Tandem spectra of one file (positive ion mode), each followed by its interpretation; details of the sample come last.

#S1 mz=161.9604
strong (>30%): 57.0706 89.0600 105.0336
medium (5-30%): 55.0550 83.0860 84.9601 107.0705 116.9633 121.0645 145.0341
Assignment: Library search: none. Formula: undetermined. It comes off at 61 s.

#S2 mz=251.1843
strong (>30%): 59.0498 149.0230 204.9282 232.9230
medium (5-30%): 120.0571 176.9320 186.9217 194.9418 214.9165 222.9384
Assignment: Ion formula probably C12H27O5+. This spectrum alone may not be enough to confirm it. Some main peaks are unassigned, so the spectrum may be mixed. It comes off at 62 s.

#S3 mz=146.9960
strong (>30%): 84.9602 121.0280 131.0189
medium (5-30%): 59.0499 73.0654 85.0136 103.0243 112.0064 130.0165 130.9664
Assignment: Reads as calcium adduct ion (CaC3H7O4+). (p = 0.63). It comes off at 64 s.

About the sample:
Organisms in the study include: Bacteria, Fungi
MS platform: Q Exactive Plus
Sample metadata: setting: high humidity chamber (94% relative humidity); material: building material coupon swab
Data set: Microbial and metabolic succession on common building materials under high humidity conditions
